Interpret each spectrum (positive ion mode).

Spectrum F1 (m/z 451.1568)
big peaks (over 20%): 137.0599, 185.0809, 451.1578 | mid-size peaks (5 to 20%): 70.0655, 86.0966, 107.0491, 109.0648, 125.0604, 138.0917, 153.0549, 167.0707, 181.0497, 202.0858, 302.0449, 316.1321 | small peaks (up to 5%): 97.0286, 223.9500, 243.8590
By mass alone: 153.0549 C8H9O3+, 138.0917 C8H12NO+, 125.0604 C7H9O2+, 109.0648 C7H9O+, 97.0286 C5H5O2+, 86.0966 C5H12N+, 70.0655 C4H8N+. Commonly read as 86.0966 (leucine or isoleucine immonium), 70.0655 (proline immonium), though other structures fit. Retention time: 3.1 min.

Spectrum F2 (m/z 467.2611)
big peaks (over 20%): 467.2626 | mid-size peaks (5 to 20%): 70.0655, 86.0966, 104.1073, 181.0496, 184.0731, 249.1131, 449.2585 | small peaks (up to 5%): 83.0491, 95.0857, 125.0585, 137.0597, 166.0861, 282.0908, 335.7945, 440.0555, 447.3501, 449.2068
By mass alone: 104.1073 C5H14NO+, 95.0857 C7H11+, 86.0966 C5H12N+, 70.0655 C4H8N+. Commonly read as 104.1073 (choline), 70.0655 (proline immonium), though other structures fit. Retention time: 3.1 min.

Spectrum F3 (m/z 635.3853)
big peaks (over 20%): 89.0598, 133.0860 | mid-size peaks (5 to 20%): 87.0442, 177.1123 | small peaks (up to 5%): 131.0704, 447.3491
Likely HO-PEG14-OH, OCCOCCOCCOCCOCCOCCOCCOCCOCCOCCOCCOCCOCCOCCO or a close isomer (C28H58O15, [M+H]+). Likely class: Organooxygen compounds. (p = 0.81). Retention time: 3.1 min.
Chance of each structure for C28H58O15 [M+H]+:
- 0.42 HO-PEG14-OH, OCCOCCOCCOCCOCCOCCOCCOCCOCCOCCOCCOCCOCCOCCO
- 0.58 other
Assigned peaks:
- 177.1123 = C8H17O4+
- 133.0860 = C6H13O3+
- 89.0598 = C4H9O2+
- 87.0442 = C4H7O2+

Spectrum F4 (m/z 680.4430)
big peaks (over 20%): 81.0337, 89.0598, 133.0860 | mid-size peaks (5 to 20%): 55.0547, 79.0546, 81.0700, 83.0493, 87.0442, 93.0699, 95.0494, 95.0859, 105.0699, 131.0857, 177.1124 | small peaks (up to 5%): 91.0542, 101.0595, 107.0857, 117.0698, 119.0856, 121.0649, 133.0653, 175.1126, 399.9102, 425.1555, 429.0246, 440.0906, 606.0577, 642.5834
Tentatively OCCOCCOCCOCCOCCOCCOCCCCOCCOCCOCCOCCOCCOCCOCCO or a related isomer (C30H62O15, [M+NH4]+). A better scan would help confirm this. (p = 0.51). Retention time: 3.1 min.
Chance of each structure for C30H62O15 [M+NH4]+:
- 0.30 CCOCCOCCOCCOCCOCCOCCOCCOCCOCCOCCOCCOCCOCCOCCO
- 0.12 OCCOCCOCCOCCOCCOCCOCCCCOCCOCCOCCOCCOCCOCCOCCO
- 0.58 other
Assigned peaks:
- 177.1124 = C8H17O4+
- 133.0860 = C6H13O3+
- 131.0857 = C10H11+
- 119.0856 = C9H11+
- 105.0699 = C8H9+
- 95.0859 = C7H11+
- 95.0494 = C6H7O+
- 93.0699 = C7H9+
- 91.0542 = C7H7+
- 89.0598 = C4H9O2+
- 87.0442 = C4H7O2+
- 83.0493 = C5H7O+
- 81.0700 = C6H9+
- 81.0337 = C5H5O+
- 79.0546 = C6H7+
- 55.0547 = C4H7+

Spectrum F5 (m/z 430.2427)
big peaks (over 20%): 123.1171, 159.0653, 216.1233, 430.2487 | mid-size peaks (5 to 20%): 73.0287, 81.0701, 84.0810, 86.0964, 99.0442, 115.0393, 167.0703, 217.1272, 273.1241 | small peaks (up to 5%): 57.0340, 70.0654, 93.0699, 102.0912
Likely COC(=O)CCC(=O)OCCN1C(C)(C)CC(OC(=O)CCC(=O)OC)CC1(C)C (C21H35NO8, [M+H]+). (p = 0.75). Retention time: 3.1 min.
Chance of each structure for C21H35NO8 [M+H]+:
- 0.75 COC(=O)CCC(=O)OCCN1C(C)(C)CC(OC(=O)CCC(=O)OC)CC1(C)C
- 0.25 other
Assigned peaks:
- 430.2487 = precursor
- 216.1233 = C10H18NO4+
- 167.0703 = C9H11O3+
- 159.0653 = C7H11O4+ (*CCOC(=O)CCC(=O)OC)
- 123.1171 = C9H15+
- 115.0393 = C5H7O3+ (*C(=O)CCC(=O)OC)
- 102.0912 = C5H12NO+
- 99.0442 = C5H7O2+
- 93.0699 = C7H9+
- 86.0964 = C5H12N+
- 84.0810 = C5H10N+ tetrahydropyridinium (piperidine type)
- 81.0701 = C6H9+
- 73.0287 = C3H5O2+
- 70.0654 = C4H8N+

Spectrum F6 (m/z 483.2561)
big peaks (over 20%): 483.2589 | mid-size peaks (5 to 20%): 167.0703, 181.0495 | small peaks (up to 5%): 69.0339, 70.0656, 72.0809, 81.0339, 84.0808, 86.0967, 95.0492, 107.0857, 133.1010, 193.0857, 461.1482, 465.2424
By mass alone: 133.1010 C10H13+, 107.0857 C8H11+, 95.0492 C6H7O+, 86.0967 C5H12N+, 84.0808 C5H10N+, 81.0339 C5H5O+, 72.0809 C4H10N+, 70.0656 C4H8N+, 69.0339 C4H5O+. Commonly read as 86.0967 (leucine or isoleucine immonium), 84.0808 (lysine or pipecolate immonium), 70.0656 (proline immonium), though other structures fit. Retention time: 3.1 min.

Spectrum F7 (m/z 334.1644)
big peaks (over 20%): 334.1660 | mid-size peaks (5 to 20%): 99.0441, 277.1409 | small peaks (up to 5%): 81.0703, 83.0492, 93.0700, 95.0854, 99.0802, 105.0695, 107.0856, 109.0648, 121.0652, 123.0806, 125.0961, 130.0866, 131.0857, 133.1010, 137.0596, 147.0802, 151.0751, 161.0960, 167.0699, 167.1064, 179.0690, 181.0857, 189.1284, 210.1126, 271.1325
Best ion formula, uncertain: C18H24NO5+. (p = 0.57). Retention time: 3.1 min.
Assigned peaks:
- 334.1660 = precursor
- 271.1325 = C17H19O3+ (loss of CH5NO2)
- 210.1126 = C11H16NO3+
- 189.1284 = C13H17O+
- 181.0857 = C10H13O3+
- 167.1064 = C10H15O2+
- 167.0699 = C9H11O3+
- 161.0960 = C11H13O+
- 151.0751 = C9H11O2+
- 147.0802 = C10H11O+
- 137.0596 = C8H9O2+
- 133.1010 = C10H13+
- 131.0857 = C10H11+
- 130.0866 = C6H12NO2+
- 125.0961 = C8H13O+
- 123.0806 = C8H11O+
- 121.0652 = C8H9O+
- 109.0648 = C7H9O+
- 107.0856 = C8H11+
- 105.0695 = C8H9+
- 99.0802 = C6H11O+
- 99.0441 = C5H7O2+
- 95.0854 = C7H11+
- 93.0700 = C7H9+
- 83.0492 = C5H7O+
- 81.0703 = C6H9+

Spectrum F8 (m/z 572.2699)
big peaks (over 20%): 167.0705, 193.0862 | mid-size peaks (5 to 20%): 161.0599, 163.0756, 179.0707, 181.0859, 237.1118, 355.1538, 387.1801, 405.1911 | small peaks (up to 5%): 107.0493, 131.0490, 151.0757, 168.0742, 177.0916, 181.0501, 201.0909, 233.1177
Tentatively Ssioriside, COc1cc(CC(CO)C(COC2OCC(O)C(O)C2O)Cc2cc(OC)c(O)c(OC)c2)cc(OC)c1O or a related isomer (C27H38O12, [M+NH4]+). (p = 0.69). Retention time: 3.1 min.
Chance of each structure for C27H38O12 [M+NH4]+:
- 0.69 Ssioriside, COc1cc(CC(CO)C(COC2OCC(O)C(O)C2O)Cc2cc(OC)c(O)c(OC)c2)cc(OC)c1O
- 0.31 other
Assigned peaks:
- 405.1911 = C22H29O7+
- 237.1118 = C13H17O4+
- 233.1177 = C14H17O3+
- 193.0862 = C11H13O3+
- 181.0859 = C10H13O3+
- 181.0501 = C9H9O4+
- 179.0707 = C10H11O3+
- 167.0705 = C9H11O3+
- 163.0756 = C10H11O2+
- 161.0599 = C10H9O2+
- 151.0757 = C9H11O2+
- 131.0490 = C9H7O+

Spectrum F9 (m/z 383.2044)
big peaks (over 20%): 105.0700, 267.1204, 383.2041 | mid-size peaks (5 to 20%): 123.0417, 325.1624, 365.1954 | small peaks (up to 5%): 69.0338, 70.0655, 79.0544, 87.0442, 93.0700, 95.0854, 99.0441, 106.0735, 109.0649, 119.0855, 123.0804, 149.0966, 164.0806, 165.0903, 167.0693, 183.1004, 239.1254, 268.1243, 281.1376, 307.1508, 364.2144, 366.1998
Best ion formula, uncertain: C18H32NaO7+. A better scan would help confirm this. (p = 0.70). Retention time: 3.1 min.
Assigned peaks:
- 383.2041 = precursor
- 365.1954 = C18H30NaO6+ (loss of H2O)
- 325.1624 = C15H26NaO6+ (loss of C3H6O)
- 307.1508 = C15H24NaO5+ (loss of C3H8O2)
- 267.1204 = C12H20NaO5+
- 239.1254 = C11H20NaO4+
- 165.0903 = C10H13O2+
- 149.0966 = C10H13O+
- 123.0804 = C8H11O+
- 123.0417 = C5H8NaO2+
- 119.0855 = C9H11+
- 109.0649 = C7H9O+
- 105.0700 = C8H9+
- 99.0441 = C5H7O2+
- 95.0854 = C7H11+
- 93.0700 = C7H9+
- 87.0442 = C4H7O2+
- 79.0544 = C6H7+
- 69.0338 = C4H5O+

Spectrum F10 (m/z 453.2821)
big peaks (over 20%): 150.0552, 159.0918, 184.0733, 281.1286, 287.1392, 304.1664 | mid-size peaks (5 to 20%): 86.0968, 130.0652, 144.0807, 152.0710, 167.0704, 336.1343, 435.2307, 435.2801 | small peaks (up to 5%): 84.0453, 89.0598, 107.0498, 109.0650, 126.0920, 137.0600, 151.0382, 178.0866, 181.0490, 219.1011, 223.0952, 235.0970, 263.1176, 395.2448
By mass alone: 159.0918 C10H11N2+, 152.0710 C8H10NO2+, 144.0807 C10H10N+, 130.0652 C9H8N+, 86.0968 C5H12N+. Commonly read as 159.0918 (tryptophan immonium), though other structures fit. Retention time: 3.2 min.

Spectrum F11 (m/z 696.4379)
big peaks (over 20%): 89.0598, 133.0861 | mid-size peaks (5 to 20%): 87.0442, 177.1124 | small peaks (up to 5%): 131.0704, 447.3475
Likely HO-PEG15-OH, OCCOCCOCCOCCOCCOCCOCCOCCOCCOCCOCCOCCOCCOCCOCCO (C30H62O16, [M+NH4]+). (p = 0.74). Retention time: 3.2 min.
Chance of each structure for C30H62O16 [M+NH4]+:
- 0.74 HO-PEG15-OH, OCCOCCOCCOCCOCCOCCOCCOCCOCCOCCOCCOCCOCCOCCOCCO
- 0.26 other
Assigned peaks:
- 177.1124 = C8H17O4+ (*CCOCCOCCOCCO)
- 133.0861 = C6H13O3+ (*CCOCCOCCO)
- 131.0704 = C6H11O3+
- 89.0598 = C4H9O2+ (*CCOCCO)
- 87.0442 = C4H7O2+

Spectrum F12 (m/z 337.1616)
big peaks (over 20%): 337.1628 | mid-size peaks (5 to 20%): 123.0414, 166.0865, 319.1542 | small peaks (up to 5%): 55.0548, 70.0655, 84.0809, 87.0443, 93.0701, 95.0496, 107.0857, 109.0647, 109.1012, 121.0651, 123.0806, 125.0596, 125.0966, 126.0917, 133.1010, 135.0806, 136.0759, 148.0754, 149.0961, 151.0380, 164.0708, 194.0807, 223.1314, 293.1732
Neutral losses: CO2 to 293.1732. By mass alone: 136.0759 C8H10NO+, 135.0806 C9H11O+, 133.1010 C10H13+, 126.0917 C7H12NO+, 125.0966 C8H13O+, 123.0806 C8H11O+, 121.0651 C8H9O+, 109.1012 C8H13+, 107.0857 C8H11+, 95.0496 C6H7O+, 93.0701 C7H9+, 87.0443 C4H7O2+, 84.0809 C5H10N+, 70.0655 C4H8N+, 55.0548 C4H7+. Commonly read as 136.0759 (tyrosine immonium), 84.0809 (lysine or pipecolate immonium), 70.0655 (proline immonium), though other structures fit. Retention time: 3.2 min.

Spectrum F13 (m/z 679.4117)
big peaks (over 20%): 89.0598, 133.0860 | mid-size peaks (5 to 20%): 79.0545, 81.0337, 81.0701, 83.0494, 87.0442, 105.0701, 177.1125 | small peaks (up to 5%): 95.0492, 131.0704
Tentatively HO-PEG15-OH, OCCOCCOCCOCCOCCOCCOCCOCCOCCOCCOCCOCCOCCOCCOCCO (C30H62O16, [M+H]+). (p = 0.56). Retention time: 3.2 min.
Chance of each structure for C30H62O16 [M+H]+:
- 0.56 HO-PEG15-OH, OCCOCCOCCOCCOCCOCCOCCOCCOCCOCCOCCOCCOCCOCCOCCO
- 0.44 other
Assigned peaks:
- 177.1125 = C8H17O4+
- 133.0860 = C6H13O3+
- 131.0704 = C6H11O3+
- 105.0701 = C8H9+
- 95.0492 = C6H7O+
- 89.0598 = C4H9O2+
- 87.0442 = C4H7O2+
- 83.0494 = C5H7O+
- 81.0701 = C6H9+
- 81.0337 = C5H5O+
- 79.0545 = C6H7+

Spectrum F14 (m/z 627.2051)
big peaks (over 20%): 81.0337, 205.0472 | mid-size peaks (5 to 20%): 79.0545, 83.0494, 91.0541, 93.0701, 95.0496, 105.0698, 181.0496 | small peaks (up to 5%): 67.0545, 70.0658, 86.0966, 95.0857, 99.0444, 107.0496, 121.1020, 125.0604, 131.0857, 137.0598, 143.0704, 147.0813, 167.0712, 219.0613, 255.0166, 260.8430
Best ion formula, uncertain: C30H36NaO13+. (p = 0.63). Retention time: 3.2 min.
Assigned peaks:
- 205.0472 = C9H10NaO4+
- 181.0496 = C9H9O4+
- 167.0712 = C9H11O3+
- 137.0598 = C8H9O2+
- 107.0496 = C7H7O+
- 105.0698 = C8H9+
- 99.0444 = C5H7O2+
- 95.0496 = C6H7O+
- 93.0701 = C7H9+
- 91.0541 = C7H7+
- 83.0494 = C5H7O+
- 81.0337 = C5H5O+
- 79.0545 = C6H7+

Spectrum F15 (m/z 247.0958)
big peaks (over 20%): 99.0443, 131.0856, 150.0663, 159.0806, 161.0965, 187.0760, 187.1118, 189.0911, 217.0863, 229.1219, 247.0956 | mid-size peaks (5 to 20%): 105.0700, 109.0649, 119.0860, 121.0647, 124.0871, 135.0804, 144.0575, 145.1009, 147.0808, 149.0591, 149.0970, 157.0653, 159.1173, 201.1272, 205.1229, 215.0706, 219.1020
Best ion formula, uncertain: C14H15O4+. Another ion of the same compound would help confirm this. (p = 0.53). Retention time: 3.2 min.
Assigned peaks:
- 247.0956 = precursor
- 219.1020 = C13H15O3+ (loss of CO)
- 217.0863 = C13H13O3+ (loss of CH2O)
- 215.0706 = C13H11O3+ (loss of CH4O)
- 189.0911 = C12H13O2+ (loss of C2H2O2)
- 187.0760 = C12H11O2+ (loss of C2H4O2)
- 161.0965 = C11H13O+ (loss of C3H2O3)
- 159.1173 = C12H15+ (loss of C2O4)
- 159.0806 = C11H11O+ (loss of C3H4O3)
- 157.0653 = C11H9O+ (loss of C3H6O3)
- 149.0970 = C10H13O+ (loss of C4H2O3)
- 149.0591 = C9H9O2+ (loss of C5H6O2)
- 147.0808 = C10H11O+
- 145.1009 = C11H13+
- 144.0575 = C10H8O+•
- 135.0804 = C9H11O+
- 131.0856 = C10H11+
- 121.0647 = C8H9O+
- 119.0860 = C9H11+
- 109.0649 = C7H9O+
- 105.0700 = C8H9+
- 99.0443 = C5H7O2+

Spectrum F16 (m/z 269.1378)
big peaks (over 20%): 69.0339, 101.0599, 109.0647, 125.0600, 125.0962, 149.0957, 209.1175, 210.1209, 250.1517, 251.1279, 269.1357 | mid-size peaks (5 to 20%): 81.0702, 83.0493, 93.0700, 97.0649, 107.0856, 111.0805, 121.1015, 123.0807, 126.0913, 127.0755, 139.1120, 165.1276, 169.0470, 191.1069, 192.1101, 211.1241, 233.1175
Neutral losses: H2O to 251.1279, C2H4O2 to 209.1175, C6H10O4 to 123.0807, C6H10O5 to 107.0856. By mass alone: 165.1276 C11H17O+, 139.1120 C9H15O+, 127.0755 C7H11O2+, 125.0962 C8H13O+, 125.0600 C7H9O2+, 123.0807 C8H11O+, 121.1015 C9H13+, 111.0805 C7H11O+, 107.0856 C8H11+, 101.0599 C5H9O2+, 97.0649 C6H9O+, 93.0700 C7H9+, 83.0493 C5H7O+, 81.0702 C6H9+, 69.0339 C4H5O+. Retention time: 3.2 min.

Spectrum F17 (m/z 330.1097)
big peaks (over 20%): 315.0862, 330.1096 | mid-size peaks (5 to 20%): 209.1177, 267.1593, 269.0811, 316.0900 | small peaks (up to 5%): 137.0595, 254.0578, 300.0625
Reads as metal adduct ion. (p = 0.59). Retention time: 3.2 min.

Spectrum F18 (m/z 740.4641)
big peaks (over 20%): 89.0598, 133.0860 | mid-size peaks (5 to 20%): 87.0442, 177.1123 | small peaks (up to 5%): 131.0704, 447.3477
Likely HO-PEG16-OH, OCCOCCOCCOCCOCCOCCOCCOCCOCCOCCOCCOCCOCCOCCOCCOCCO (C32H66O17, [M+NH4]+). (p = 0.84). Retention time: 3.2 min.
Chance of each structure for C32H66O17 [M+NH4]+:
- 0.84 HO-PEG16-OH, OCCOCCOCCOCCOCCOCCOCCOCCOCCOCCOCCOCCOCCOCCOCCOCCO
- 0.16 other
Assigned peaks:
- 177.1123 = C8H17O4+ (*CCOCCOCCOCCO)
- 133.0860 = C6H13O3+ (*CCOCCOCCO)
- 131.0704 = C6H11O3+
- 89.0598 = C4H9O2+ (*CCOCCO)
- 87.0442 = C4H7O2+

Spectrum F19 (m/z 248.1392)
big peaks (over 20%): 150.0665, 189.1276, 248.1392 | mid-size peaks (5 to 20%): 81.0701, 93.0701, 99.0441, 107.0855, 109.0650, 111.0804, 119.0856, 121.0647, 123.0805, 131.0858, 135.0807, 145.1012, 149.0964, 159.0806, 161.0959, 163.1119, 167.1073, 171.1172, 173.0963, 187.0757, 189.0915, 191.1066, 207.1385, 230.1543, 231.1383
Tentatively 3,N4-4-Oxo-(2E)-nonenal-cytosine, CCCCCC(=O)Cc1cnc2cc[nH]c(=O)n12 (C13H17N3O2, [M+H]+). (p = 0.52). Retention time: 3.2 min.
Chance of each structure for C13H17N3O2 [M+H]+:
- 0.52 3,N4-4-Oxo-(2E)-nonenal-cytosine, CCCCCC(=O)Cc1cnc2cc[nH]c(=O)n12
- 0.04 2-ethyl-N-(2-oxo-1,3-dihydrobenzimidazol-5-yl)butanamide, CCC(CC)C(=O)Nc1ccc2[nH]c(=O)[nH]c2c1
- 0.44 other
Assigned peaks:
- 248.1392 = precursor
- 191.1066 = C12H15O2+ (loss of CH3N3)
- 189.0915 = C12H13O2+ (loss of CH5N3)
- 187.0757 = C12H11O2+ (loss of CH7N3)
- 173.0963 = C12H13O+ (loss of CH5N3O)
- 167.1073 = C10H15O2+ (loss of C3H3N3)
- 163.1119 = C11H15O+ (loss of C2H3N3O)
- 161.0959 = C11H13O+ (loss of C2H5N3O)
- 159.0806 = C11H11O+ (loss of C2H7N3O)
- 150.0665 = C7H8N3O+ (loss of C6H10O)
- 149.0964 = C10H13O+ (loss of C3H5N3O)
- 145.1012 = C11H13+
- 135.0807 = C9H11O+
- 131.0858 = C10H11+
- 123.0805 = C8H11O+
- 121.0647 = C8H9O+
- 119.0856 = C9H11+
- 111.0804 = C7H11O+
- 109.0650 = C7H9O+
- 107.0855 = C8H11+
- 99.0441 = C5H7O2+
- 93.0701 = C7H9+
- 81.0701 = C6H9+

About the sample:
Species: Homo sapiens
Instrument: Q Exactive
Material: feces
Method: C18 RP-UHPLC Q Exactive positive
Extract: 50% methanol
Swab type: S2
Title: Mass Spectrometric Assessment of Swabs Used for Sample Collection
